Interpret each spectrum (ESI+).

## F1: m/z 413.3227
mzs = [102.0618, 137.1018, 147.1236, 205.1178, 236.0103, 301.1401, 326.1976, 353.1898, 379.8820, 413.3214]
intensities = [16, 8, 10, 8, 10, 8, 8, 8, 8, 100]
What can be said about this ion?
Small ions: 147.1236 C5H15N4O+. Observed at 8.7 min.

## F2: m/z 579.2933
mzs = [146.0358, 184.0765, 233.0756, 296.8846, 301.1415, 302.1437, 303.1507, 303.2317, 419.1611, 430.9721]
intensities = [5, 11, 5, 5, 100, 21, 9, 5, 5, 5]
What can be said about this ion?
Tentative composition C32H44NaO8+. A better scan would help confirm this. Observed at 7.5 min.
Annotated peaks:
m/z 301.1415 C16H22NaO4+
m/z 303.2317 C20H31O2+

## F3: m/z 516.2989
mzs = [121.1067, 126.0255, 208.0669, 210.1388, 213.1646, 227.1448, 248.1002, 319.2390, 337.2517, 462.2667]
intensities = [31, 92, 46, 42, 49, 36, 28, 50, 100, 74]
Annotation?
Ion formula C26H46NO7S+; adduct and structure open. Observed at 4.8 min.

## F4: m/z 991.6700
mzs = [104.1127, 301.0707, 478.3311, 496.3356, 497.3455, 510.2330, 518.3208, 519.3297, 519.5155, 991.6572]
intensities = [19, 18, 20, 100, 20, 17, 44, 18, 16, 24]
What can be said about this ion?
Ion formula C48H101N2O14P2+; adduct and structure open. A better scan would help confirm this. Observed at 6.8 min.

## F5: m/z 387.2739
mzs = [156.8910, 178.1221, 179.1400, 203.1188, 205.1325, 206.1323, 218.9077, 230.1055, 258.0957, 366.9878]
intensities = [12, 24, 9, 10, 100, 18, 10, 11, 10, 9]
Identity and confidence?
Tentative composition C20H36N4NaO2+. A better scan would help confirm this. Observed at 4.1 min.
Annotated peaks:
m/z 178.1221 C11H16NO+
m/z 179.1400 C10H20NaO+
m/z 203.1188 C12H15N2O+
m/z 205.1325 C12H17N2O+

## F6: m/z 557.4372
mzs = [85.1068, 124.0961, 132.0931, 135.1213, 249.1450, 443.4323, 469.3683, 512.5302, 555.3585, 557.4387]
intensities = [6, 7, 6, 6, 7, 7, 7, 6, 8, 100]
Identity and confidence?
Tentative composition C30H62NaO7+. Another ion of the same compound would help confirm this. Observed at 10.2 min.

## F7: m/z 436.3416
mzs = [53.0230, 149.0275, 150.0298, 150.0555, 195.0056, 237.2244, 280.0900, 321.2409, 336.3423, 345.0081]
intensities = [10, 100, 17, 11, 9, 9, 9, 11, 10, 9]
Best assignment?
Tentative composition C26H46NO4+. Some main peaks are unassigned, so the spectrum may be mixed. Observed at 9.9 min.

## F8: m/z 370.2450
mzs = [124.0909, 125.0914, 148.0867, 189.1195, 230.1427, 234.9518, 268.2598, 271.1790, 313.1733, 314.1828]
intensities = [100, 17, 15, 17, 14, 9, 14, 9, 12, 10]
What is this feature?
Precursor loses C4H8 to 314.1828. Small ions: 148.0867 C8H10N3+. Observed at 13.4 min.

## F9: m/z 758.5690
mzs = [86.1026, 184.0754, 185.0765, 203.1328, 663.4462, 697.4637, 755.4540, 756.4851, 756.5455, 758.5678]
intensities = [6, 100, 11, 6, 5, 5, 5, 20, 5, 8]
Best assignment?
Ion C42H81NO8P+, likely [M+H]+ of C42H80NO8P; structure open. Likely class: Glycerophospholipids. Observed at 10.5 min.
Annotated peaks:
m/z 184.0754 C12H10NO+
m/z 758.5678 C42H81NO8P+ (precursor)

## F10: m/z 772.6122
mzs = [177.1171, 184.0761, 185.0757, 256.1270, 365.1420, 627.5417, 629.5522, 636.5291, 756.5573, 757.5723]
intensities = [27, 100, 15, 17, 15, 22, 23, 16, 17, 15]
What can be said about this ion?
Unknown. Observed at 10.0 min.

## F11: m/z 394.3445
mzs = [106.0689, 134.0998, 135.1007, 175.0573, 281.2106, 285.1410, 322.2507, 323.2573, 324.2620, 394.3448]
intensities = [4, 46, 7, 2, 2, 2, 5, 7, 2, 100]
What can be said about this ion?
Tentative composition C28H44N+. A better scan would help confirm this. Observed at 10.8 min.

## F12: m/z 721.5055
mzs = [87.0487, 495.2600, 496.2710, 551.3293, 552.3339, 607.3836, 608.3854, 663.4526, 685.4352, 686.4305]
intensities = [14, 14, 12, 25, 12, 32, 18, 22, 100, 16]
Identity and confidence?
Tentative composition C44H70N2O4P+. Another ion of the same compound would help confirm this. Some main peaks are unassigned, so the spectrum may be mixed. Observed at 10.5 min.

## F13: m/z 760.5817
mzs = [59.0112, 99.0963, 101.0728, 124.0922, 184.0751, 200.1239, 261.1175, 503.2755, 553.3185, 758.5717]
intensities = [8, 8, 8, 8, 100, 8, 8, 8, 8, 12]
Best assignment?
Probably PC 34:1, C42H82NO8P, as [M+H]+. Observed at 10.7 min.
Annotated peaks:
m/z 184.0751 C12H10NO+

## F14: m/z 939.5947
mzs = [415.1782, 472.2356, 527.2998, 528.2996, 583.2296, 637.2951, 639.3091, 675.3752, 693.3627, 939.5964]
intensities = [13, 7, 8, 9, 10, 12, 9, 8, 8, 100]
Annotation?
Tentative composition C56H84NaO10+. This spectrum alone may not be enough to confirm it. Observed at 10.3 min.
Annotated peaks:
m/z 583.2296 C33H36NaO8+
m/z 637.2951 C34H46NaO10+
m/z 939.5964 C56H84NaO10+ (precursor)
Structure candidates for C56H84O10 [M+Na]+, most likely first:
CC(C)(C)c1cc(CCC(=O)OCC(CO)(COC(=O)CCc2cc(C(C)(C)C)c(O)c(C(C)(C)C)c2)COC(=O)CCc2cc(C(C)(C)C)c(O)c(C(C)(C)C)c2)cc(C(C)(C)C)c1O 0.23
COCC(COC(=O)CCc1cc(C(C)C)c(O)c(C(C)(C)C)c1)(COC(=O)CCc1cc(C(C)(C)C)c(O)c(C(C)(C)C)c1)COC(=O)CCc1cc(C(C)(C)C)c(O)c(C(C)(C)C)c1 0.04
something else 0.73

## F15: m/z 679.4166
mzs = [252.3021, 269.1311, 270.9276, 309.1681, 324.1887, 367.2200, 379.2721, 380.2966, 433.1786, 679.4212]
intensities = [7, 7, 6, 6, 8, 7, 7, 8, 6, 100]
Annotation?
Tentative composition C39H60NaO8+. Another ion of the same compound would help confirm this. Observed at 8.6 min.

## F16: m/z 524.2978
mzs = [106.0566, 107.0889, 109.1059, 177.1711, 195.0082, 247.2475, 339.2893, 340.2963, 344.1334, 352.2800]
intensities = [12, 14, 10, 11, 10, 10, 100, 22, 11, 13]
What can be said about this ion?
Tentative composition C24H47NO9P+. Likely class: Glycerophospholipids. Observed at 6.8 min.
Annotated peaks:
m/z 339.2893 C21H39O3+

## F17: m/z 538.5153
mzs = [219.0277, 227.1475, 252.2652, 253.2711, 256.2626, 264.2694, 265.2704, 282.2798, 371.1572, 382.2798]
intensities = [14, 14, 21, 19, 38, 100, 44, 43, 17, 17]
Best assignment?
Ion formula C34H68NO3+; adduct and structure open. A better scan would help confirm this. Some main peaks are unassigned, so the spectrum may be mixed. Observed at 12.9 min.

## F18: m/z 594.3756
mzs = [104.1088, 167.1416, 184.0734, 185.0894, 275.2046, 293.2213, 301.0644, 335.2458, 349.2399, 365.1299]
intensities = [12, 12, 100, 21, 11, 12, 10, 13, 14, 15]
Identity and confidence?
Tentatively the lipid PC 21:1;O (C29H56NO9P, [M+H]+). Observed at 7.2 min.
Annotated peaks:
m/z 184.0734 C5H15NO4P+
m/z 335.2458 C20H33NO3+•

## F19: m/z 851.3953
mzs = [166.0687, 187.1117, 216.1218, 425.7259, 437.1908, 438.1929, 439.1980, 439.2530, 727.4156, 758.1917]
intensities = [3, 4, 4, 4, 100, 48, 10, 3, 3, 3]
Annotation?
Tentative composition C48H60NaO12+. A better scan would help confirm this. Observed at 6.2 min.

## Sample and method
Species: Mus musculus
MS platform: maXis
Genotype: specific pathogen free
Health: healthy
Method: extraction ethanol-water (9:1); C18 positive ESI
Extract: ethanol-water (9:1)
Sex: female
Data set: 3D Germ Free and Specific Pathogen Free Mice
